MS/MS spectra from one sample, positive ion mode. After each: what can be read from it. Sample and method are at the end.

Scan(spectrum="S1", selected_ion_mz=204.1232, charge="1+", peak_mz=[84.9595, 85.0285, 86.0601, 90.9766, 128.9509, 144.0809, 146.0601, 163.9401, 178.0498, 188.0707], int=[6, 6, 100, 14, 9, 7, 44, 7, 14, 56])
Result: Tentative composition C9H18NO4+. Some main peaks are unassigned, so the spectrum may be mixed. It comes off at 81 s.

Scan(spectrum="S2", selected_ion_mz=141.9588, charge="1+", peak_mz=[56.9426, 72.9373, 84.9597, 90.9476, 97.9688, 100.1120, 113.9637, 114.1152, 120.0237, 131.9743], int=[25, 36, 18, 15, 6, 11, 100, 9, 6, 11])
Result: Reads as inorganic or metal-containing ion. (p = 0.80). It comes off at 82 s.

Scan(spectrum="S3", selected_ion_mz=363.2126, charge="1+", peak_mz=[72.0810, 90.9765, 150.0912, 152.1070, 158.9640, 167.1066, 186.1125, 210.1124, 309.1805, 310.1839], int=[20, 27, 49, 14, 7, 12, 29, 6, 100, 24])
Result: Neutral losses: 3 H2O to 309.1805. Candidate ion formulas, none certain: C16H31N2O7+ (57% of fragment height). Under C16H31N2O7+: peaks explained: 309.1805 C16H25N2O4+, 186.1125 C9H16NO3+, 167.1066 C10H15O2+, 152.1070 C9H14NO+, 150.0912 C9H12NO+, 72.0810 C4H10N+. It comes off at 86 s.

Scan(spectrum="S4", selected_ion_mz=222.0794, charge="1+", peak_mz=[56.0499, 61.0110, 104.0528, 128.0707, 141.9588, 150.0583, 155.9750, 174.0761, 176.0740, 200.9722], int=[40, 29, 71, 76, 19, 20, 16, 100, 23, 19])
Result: [M+H]+ of C8H15NO4S; a weak lead is N-lactoyl-Methionine, CSCCC(NC(=O)C(C)O)C(=O)O or something close to it. (p = 0.51). It comes off at 88 s.
Assigned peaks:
m/z 56.0499 C3H6N+ loss of C5H10O4S
m/z 61.0110 C2H5S+ loss of C6H11NO4
m/z 104.0528 C4H10NS+ loss of C4H6O4
m/z 128.0707 C6H10NO2+ loss of C2H6O2S
m/z 150.0583 C5H12NO2S+ loss of C3H4O2
m/z 174.0761 C7H12NO4+ loss of CH4S
m/z 176.0740 C7H14NO2S+ loss of CH2O2
Ranked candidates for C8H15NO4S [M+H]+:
N-lactoyl-Methionine, CSCCC(NC(=O)C(C)O)C(=O)O: 0.35
none of these: 0.65

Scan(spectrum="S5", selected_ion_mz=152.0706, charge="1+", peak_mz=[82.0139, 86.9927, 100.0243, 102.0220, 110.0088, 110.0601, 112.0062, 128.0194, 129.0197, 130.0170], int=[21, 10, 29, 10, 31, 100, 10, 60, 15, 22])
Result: Likely Acetaminophen, CC(=O)Nc1ccc(O)cc1 (C8H9NO2, [M+H]+). Some main peaks are unassigned, so the spectrum may be mixed. It comes off at 98 s.

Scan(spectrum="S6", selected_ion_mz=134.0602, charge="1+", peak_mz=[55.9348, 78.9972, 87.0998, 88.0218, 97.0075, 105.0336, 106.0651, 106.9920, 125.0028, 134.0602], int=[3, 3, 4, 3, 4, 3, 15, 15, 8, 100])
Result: Composition C8H8NO+; not identified further. It comes off at 102 s.

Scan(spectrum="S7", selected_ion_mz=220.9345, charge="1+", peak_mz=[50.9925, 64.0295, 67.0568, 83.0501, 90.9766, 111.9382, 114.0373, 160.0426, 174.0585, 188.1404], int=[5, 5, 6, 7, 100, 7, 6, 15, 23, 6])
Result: Reads as inorganic or metal-containing ion. (p = 0.80). It comes off at 106 s.

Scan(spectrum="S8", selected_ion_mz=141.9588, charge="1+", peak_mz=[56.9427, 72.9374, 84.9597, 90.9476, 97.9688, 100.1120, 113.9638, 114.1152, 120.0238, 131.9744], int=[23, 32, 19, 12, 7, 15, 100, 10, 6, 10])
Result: Reads as inorganic or metal-containing ion. (p = 0.80). It comes off at 115 s.

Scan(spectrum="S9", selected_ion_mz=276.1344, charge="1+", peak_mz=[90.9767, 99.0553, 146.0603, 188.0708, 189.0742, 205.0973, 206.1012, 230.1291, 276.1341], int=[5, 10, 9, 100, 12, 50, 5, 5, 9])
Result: [M+H]+ of C14H17N3O3; probably Alanyl-tryptophan, CC(N)C(=O)NC(Cc1c[nH]c2ccccc12)C(=O)O or a near isomer. Likely class: Carboxylic acids and derivatives. (p = 0.73). It comes off at 117 s.
Assigned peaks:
m/z 99.0553 C4H7N2O+ loss of C10H11NO2
m/z 146.0603 C9H8NO+ loss of C5H10N2O2
m/z 188.0708 C11H10NO2+ loss of C3H8N2O
m/z 205.0973 C11H13N2O2+ loss of C3H5NO
m/z 230.1291 C13H16N3O+ loss of CH2O2
m/z 276.1341 C14H18N3O3+ (precursor)
Ranked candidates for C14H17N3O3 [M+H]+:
Alanyl-tryptophan, CC(N)C(=O)NC(Cc1c[nH]c2ccccc12)C(=O)O: 0.73
none of these: 0.27

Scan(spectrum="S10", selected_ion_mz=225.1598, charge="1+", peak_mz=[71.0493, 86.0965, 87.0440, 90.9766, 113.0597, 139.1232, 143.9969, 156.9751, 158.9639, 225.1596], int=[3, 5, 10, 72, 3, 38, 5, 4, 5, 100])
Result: Tentative composition C12H21N2O2+. May be an in-source fragment. It comes off at 119 s.

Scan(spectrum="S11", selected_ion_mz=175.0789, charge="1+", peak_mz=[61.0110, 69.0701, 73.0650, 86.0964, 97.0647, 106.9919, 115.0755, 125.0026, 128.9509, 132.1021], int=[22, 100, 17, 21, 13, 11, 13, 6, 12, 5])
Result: Low-mass fragments fit 115.0755 C6H11O2+, 97.0647 C6H9O+, 73.0650 C4H9O+, 69.0701 C5H9+. It comes off at 119 s.

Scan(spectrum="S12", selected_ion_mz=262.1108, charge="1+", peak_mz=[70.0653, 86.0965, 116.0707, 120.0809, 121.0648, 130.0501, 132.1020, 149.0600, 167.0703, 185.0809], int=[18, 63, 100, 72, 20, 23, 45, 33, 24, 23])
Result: Tentative composition C11H20NO4S+. (p = 0.81). It comes off at 122 s.
Assigned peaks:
m/z 70.0653 C4H8N+ loss of C7H12O4S
m/z 86.0965 C5H12N+ loss of C6H8O4S
m/z 116.0707 C5H10NO2+ loss of C6H10O2S
m/z 120.0809 C8H10N+ loss of C3H10O4S
m/z 121.0648 C8H9O+ loss of C3H11NO3S
m/z 130.0501 C5H8NO3+ loss of C6H12OS
m/z 132.1020 C6H14NO2+ loss of C5H6O2S
m/z 149.0600 C9H9O2+ loss of C2H11NO2S
m/z 167.0703 C9H11O3+ loss of C2H9NOS
m/z 185.0809 C9H13O4+ loss of C2H7NS

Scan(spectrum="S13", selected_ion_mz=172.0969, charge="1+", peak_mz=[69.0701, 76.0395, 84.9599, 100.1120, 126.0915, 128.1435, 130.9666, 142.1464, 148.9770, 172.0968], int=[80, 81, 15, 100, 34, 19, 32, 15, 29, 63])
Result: Likely formula C8H13NO3 ([M+H]+, ion C8H14NO3+). Likely class: Carboxylic acids and derivatives. (p = 0.86). It comes off at 127 s.
Assigned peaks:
m/z 69.0701 C5H9+ loss of C3H5NO3
m/z 76.0395 C2H6NO2+ loss of C6H8O
m/z 100.1120 C6H14N+ loss of C2O3
m/z 126.0915 C7H12NO+ loss of CH2O2
m/z 172.0968 C8H14NO3+ (precursor)
Ranked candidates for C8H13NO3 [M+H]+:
2-[(2-cyclobutylacetyl)amino]acetic acid, O=C(O)CNC(=O)CC1CCC1: 0.10
2-(3-cyclopropylpropanoylamino)acetic acid, O=C(O)CNC(=O)CCC1CC1: 0.09
none of these: 0.81

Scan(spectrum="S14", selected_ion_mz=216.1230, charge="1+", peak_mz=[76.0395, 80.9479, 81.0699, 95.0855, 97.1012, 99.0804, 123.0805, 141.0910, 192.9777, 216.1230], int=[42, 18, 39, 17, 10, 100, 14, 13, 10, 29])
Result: Likely formula C10H17NO4 ([M+H]+, ion C10H18NO4+). Likely class: Carboxylic acids and derivatives. (p = 0.84). It comes off at 130 s.
Assigned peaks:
m/z 76.0395 C2H6NO2+ loss of C8H12O2
m/z 81.0699 C6H9+ loss of C4H9NO4
m/z 95.0855 C7H11+ loss of C3H7NO4
m/z 97.1012 C7H13+ loss of C3H5NO4
m/z 99.0804 C6H11O+ loss of C4H7NO3
m/z 123.0805 C8H11O+ loss of C2H7NO3
m/z 141.0910 C8H13O2+ loss of C2H5NO2
m/z 216.1230 C10H18NO4+ (precursor)

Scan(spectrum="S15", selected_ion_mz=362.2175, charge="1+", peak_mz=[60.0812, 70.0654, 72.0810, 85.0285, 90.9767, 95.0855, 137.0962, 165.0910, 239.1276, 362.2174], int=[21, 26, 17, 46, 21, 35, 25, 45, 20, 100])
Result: Probably CAR 10:1;O3, C17H31NO7, as [M+H]+. (p = 0.84). It comes off at 134 s.
Assigned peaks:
m/z 60.0812 C3H10N+
m/z 70.0654 C4H8N+
m/z 72.0810 C4H10N+
m/z 85.0285 C4H5O2+
m/z 95.0855 C7H11+
m/z 137.0962 C9H13O+
m/z 165.0910 C10H13O2+ loss of C7H19NO5
m/z 362.2174 C17H32NO7+ (precursor)

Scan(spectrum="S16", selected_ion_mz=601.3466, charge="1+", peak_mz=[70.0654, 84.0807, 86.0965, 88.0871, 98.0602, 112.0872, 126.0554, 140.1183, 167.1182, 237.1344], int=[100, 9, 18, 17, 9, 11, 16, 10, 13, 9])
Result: Low-mass fragments fit 167.1182 C9H15N2O+, 140.1183 C7H14N3+, 126.0554 C6H8NO2+, 112.0872 C5H10N3+, 98.0602 C5H8NO+, 88.0871 C3H10N3+, 86.0965 C5H12N+, 84.0807 C5H10N+, 70.0654 C4H8N+. It comes off at 136 s.

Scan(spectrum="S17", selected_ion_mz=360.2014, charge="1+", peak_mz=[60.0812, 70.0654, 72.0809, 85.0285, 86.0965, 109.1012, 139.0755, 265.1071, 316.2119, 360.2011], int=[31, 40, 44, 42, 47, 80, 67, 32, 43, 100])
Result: Likely formula C17H29NO7 ([M+H]+, ion C17H30NO7+). (p = 0.79). It comes off at 137 s.
Assigned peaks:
m/z 60.0812 C3H10N+
m/z 70.0654 C4H8N+
m/z 72.0809 C4H10N+
m/z 85.0285 C4H5O2+
m/z 86.0965 C5H12N+
m/z 109.1012 C8H13+
m/z 139.0755 C8H11O2+
m/z 265.1071 C14H17O5+ loss of C3H13NO2
m/z 316.2119 C16H30NO5+ loss of CO2
m/z 360.2011 C17H30NO7+ (precursor)

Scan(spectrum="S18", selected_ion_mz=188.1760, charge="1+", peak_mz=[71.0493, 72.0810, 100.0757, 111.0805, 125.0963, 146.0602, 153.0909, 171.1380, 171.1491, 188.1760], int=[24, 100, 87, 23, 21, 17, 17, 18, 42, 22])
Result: Tentatively N1-Acetylspermidine, CC(=O)NCCCNCCCCN (C9H21N3O, [M+H]+). (p = 0.64). It comes off at 138 s.
Assigned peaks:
m/z 71.0493 C4H7O+ loss of C5H15N3
m/z 72.0810 C4H10N+ loss of C5H12N2O
m/z 100.0757 C5H10NO+ loss of C4H12N2
m/z 171.1491 C9H19N2O+ loss of NH3
m/z 188.1760 C9H22N3O+ (precursor)
Ranked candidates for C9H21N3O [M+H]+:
N1-Acetylspermidine, CC(=O)NCCCNCCCCN: 0.64
none of these: 0.36

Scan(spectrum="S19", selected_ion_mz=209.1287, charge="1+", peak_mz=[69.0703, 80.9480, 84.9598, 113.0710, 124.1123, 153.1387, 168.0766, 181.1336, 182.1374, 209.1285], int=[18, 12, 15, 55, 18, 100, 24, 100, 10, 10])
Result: Tentative composition C11H17N2O2+. (p = 0.83). It comes off at 138 s.
Assigned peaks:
m/z 69.0703 C5H9+ loss of C6H8N2O2
m/z 113.0710 C5H9N2O+ loss of C6H8O
m/z 124.1123 C8H14N+ loss of C3H3NO2
m/z 153.1387 C9H17N2+ loss of C2O2
m/z 181.1336 C10H17N2O+ loss of CO
m/z 209.1285 C11H17N2O2+ (precursor)

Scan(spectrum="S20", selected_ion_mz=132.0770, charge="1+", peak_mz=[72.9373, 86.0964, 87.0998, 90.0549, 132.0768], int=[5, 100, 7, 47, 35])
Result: Composition C4H10N3O2+; not identified further. Some main peaks are unassigned, so the spectrum may be mixed. It comes off at 139 s.

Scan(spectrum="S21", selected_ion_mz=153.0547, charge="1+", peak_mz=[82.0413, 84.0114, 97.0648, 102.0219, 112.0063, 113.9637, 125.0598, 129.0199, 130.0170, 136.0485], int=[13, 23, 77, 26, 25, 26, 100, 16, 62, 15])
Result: Composition C8H9O3+; not identified further. Some main peaks are unassigned, so the spectrum may be mixed. It comes off at 146 s.

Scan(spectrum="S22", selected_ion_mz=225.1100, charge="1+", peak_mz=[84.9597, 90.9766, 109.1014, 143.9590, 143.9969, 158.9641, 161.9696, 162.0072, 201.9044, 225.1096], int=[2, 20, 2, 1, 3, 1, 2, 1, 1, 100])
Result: Composition C10H18NaO4+; not identified further. Another ion of the same compound would help confirm this. It comes off at 149 s.

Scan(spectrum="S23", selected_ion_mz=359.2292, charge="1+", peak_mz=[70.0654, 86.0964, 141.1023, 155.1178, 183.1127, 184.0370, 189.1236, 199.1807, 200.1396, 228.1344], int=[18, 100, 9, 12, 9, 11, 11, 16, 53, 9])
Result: [M+H]+ of C16H30N4O5; a weak lead is Asn-Ile-Leu, CCC(C)C(NC(=O)C(N)CC(N)=O)C(=O)NC(CC(C)C)C(=O)O or something close to it. Likely class: Polypeptides. (p = 0.51). It comes off at 150 s.
Assigned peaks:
m/z 70.0654 C4H8N+
m/z 86.0964 C5H12N+
m/z 141.1023 C7H13N2O+
m/z 155.1178 C8H15N2O+
m/z 183.1127 C9H15N2O2+ loss of C7H16N2O3
m/z 184.0370 C8H8O5+•
m/z 189.1236 C8H17N2O3+ loss of C8H14N2O2
m/z 199.1807 C11H23N2O+ loss of C5H8N2O4
m/z 200.1396 C9H18N3O2+ loss of C7H13NO3
m/z 228.1344 C10H18N3O3+ loss of C6H13NO2

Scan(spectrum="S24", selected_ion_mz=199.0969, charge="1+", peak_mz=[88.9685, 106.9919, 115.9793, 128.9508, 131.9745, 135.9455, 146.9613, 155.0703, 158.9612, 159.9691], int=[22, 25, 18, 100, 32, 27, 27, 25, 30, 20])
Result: Composition C10H15O4+; not identified further. This scan alone may not settle the call. Some main peaks are unassigned, so the spectrum may be mixed. It comes off at 152 s.

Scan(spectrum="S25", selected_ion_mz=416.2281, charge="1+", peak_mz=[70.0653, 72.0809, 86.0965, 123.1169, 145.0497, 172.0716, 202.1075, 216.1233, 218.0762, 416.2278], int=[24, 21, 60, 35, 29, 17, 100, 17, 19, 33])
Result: Likely formula C20H33NO8 ([M+H]+, ion C20H34NO8+). This scan alone may not settle the call. (p = 0.88). It comes off at 154 s.
Assigned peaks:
m/z 70.0653 C4H8N+
m/z 72.0809 C4H10N+
m/z 86.0965 C5H12N+
m/z 123.1169 C9H15+
m/z 145.0497 C6H9O4+
m/z 202.1075 C9H16NO4+
m/z 216.1233 C10H18NO4+
m/z 416.2278 C20H34NO8+ (precursor)

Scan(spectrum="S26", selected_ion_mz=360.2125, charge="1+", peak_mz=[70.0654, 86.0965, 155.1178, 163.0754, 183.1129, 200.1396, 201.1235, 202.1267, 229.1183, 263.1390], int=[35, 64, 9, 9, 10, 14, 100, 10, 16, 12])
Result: [M+H]+ of C16H29N3O6; a weak lead is Asp-Ile-Ile, CCC(C)C(NC(=O)C(NC(=O)C(N)CC(=O)O)C(C)CC)C(=O)O or something close to it. (p = 0.51). It comes off at 155 s.
Assigned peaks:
m/z 70.0654 C4H8N+
m/z 86.0965 C5H12N+
m/z 155.1178 C8H15N2O+
m/z 163.0754 C10H11O2+ loss of C6H19N3O4
m/z 183.1129 C9H15N2O2+ loss of C7H15NO4
m/z 200.1396 C9H18N3O2+ loss of C7H12O4
m/z 201.1235 C9H17N2O3+ loss of C7H13NO3
m/z 229.1183 C10H17N2O4+ loss of C6H13NO2
m/z 263.1390 C14H19N2O3+ loss of C2H11NO3

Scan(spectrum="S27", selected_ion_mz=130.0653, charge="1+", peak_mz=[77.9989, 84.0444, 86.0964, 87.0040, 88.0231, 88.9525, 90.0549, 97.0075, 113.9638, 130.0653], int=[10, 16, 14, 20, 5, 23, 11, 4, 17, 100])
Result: Tentative composition C9H8N+. May be an in-source fragment. Some main peaks are unassigned, so the spectrum may be mixed. It comes off at 156 s.

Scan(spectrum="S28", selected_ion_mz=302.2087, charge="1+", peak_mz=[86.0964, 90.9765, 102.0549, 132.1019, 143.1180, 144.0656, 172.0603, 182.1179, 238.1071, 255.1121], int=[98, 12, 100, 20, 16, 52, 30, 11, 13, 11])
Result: Low-mass fragments fit 144.0656 C6H10NO3+, 143.1180 C7H15N2O+, 132.1019 C6H14NO2+, 102.0549 C4H8NO2+, 86.0964 C5H12N+. It comes off at 158 s.

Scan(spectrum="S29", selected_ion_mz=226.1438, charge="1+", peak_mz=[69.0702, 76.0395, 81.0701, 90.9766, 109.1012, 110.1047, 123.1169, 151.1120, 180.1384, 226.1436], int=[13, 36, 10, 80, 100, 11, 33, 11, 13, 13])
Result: Likely formula C12H19NO3 ([M+H]+, ion C12H20NO3+). Likely class: Carboxylic acids and derivatives. (p = 0.71). It comes off at 164 s.
Assigned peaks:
m/z 69.0702 C5H9+ loss of C7H11NO3
m/z 76.0395 C2H6NO2+ loss of C10H14O
m/z 81.0701 C6H9+ loss of C6H11NO3
m/z 109.1012 C8H13+ loss of C4H7NO3
m/z 123.1169 C9H15+ loss of C3H5NO3
m/z 151.1120 C10H15O+ loss of C2H5NO2
m/z 180.1384 C11H18NO+ loss of CH2O2
m/z 226.1436 C12H20NO3+ (precursor)

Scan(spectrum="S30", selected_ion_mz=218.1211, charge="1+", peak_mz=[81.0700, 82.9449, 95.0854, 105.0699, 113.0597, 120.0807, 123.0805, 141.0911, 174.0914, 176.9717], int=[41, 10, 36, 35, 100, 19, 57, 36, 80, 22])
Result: Tentative composition C10H20NO2S+. This spectrum alone may not be enough to confirm it. (p = 0.81). It comes off at 166 s.
Assigned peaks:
m/z 81.0700 C6H9+ loss of C4H11NO2S
m/z 95.0854 C7H11+ loss of C3H9NO2S
m/z 105.0699 C8H9+ loss of C2H11NO2S
m/z 113.0597 C6H9O2+ loss of C4H11NS
m/z 120.0807 C8H10N+ loss of C2H10O2S
m/z 123.0805 C8H11O+ loss of C2H9NOS
m/z 141.0911 C8H13O2+ loss of C2H7NS

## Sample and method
Organism: Mus sp.
Acquired on: Q Exactive
Material: small intestine lumen contents
Project: Mice GI lumen contents
